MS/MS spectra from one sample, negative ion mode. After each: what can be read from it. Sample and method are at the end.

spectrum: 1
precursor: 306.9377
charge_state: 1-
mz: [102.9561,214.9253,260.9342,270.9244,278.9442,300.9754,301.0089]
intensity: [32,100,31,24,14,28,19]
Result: Reads as inorganic or metal-containing ion. The spectrum may be mixed. It comes off at 237 s. Collision energy 40.

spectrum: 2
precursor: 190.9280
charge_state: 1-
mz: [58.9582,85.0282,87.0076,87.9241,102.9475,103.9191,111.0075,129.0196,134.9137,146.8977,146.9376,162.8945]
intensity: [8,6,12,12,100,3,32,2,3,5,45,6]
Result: Reads as inorganic or metal-containing ion. It comes off at 237 s. Collision energy 40.

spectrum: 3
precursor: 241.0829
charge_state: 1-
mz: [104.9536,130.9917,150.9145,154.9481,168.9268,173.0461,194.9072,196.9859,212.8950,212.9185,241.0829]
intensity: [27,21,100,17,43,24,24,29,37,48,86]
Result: Reads as inorganic or metal-containing ion. The spectrum may be mixed. It comes off at 237 s. Collision energy 40.

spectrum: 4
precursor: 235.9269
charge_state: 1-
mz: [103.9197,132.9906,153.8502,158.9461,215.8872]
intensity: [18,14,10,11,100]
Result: Reads as inorganic or metal-containing ion. It comes off at 237 s. Collision energy 40.

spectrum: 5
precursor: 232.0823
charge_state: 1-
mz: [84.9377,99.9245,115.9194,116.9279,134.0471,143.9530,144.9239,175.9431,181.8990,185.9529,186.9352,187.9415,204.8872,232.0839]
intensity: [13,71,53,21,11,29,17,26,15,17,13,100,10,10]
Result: Reads as inorganic or metal-containing ion. The spectrum may be mixed. It comes off at 238 s. Collision energy 40.

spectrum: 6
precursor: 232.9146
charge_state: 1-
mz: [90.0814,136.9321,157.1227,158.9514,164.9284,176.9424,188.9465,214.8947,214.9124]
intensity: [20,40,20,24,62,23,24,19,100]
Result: Reads as inorganic or metal-containing ion. The spectrum may be mixed. It comes off at 239 s. Collision energy 40.

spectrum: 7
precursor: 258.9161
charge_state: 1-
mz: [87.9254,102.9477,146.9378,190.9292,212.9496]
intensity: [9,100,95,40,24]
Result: Reads as inorganic or metal-containing ion. It comes off at 239 s. Collision energy 40.

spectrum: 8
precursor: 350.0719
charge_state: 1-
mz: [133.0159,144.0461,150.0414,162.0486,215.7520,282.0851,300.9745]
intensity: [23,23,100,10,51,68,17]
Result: The ion is C11H13N5NaO7-. This ion alone may not settle the call. It comes off at 240 s. Collision energy 40.

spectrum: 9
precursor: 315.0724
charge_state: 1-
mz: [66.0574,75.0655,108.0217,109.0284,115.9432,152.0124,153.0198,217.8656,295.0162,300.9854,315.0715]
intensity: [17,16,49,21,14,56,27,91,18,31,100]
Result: The ion is C13H15O9-. It comes off at 240 s. Collision energy 40.

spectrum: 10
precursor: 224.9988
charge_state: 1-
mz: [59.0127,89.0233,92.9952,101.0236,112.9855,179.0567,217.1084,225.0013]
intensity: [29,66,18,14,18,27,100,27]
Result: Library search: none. No formula scored well. The spectrum may be mixed. It comes off at 240 s. Collision energy 40.

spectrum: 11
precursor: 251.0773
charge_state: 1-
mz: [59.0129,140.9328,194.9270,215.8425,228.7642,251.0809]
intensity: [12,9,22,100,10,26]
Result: Best ion formula, uncertain: C9H15O8-. A better scan would help confirm this. Some main peaks are unassigned, so the spectrum may be mixed. It comes off at 240 s. Collision energy 40.

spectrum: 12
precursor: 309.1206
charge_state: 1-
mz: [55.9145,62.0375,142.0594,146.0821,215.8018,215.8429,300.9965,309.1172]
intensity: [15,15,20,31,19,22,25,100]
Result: Best ion formula, uncertain: C12H21O9-. A better scan would help confirm this. Some main peaks are unassigned, so the spectrum may be mixed. The spectrum may be mixed. It comes off at 240 s. Collision energy 40.

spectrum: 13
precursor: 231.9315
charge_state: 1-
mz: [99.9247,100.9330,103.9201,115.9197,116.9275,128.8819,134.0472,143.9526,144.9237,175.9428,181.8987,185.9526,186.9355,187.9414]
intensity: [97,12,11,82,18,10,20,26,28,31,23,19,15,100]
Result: Reads as inorganic or metal-containing ion. It comes off at 240 s. Collision energy 40.

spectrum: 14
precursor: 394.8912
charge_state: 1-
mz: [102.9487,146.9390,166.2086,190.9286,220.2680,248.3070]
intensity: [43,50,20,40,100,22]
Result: Reads as inorganic or metal-containing ion. A better scan would help confirm this. It comes off at 241 s. Collision energy 40.

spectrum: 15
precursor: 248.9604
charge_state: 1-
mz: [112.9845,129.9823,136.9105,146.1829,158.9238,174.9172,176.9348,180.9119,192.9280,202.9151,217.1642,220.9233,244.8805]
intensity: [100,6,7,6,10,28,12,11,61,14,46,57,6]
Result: Reads as inorganic or metal-containing ion. It comes off at 242 s. Collision energy 40.

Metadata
Source: Triticum aestivum
Instrument: Thermo Q Exactive HF-X Orbitrap
This injection: extract: 80% methanol; method: negative polarity, C18; material: grain; strain: Zhengmai 7698; cultivar: ZM7698; sample source: wheat grains
Data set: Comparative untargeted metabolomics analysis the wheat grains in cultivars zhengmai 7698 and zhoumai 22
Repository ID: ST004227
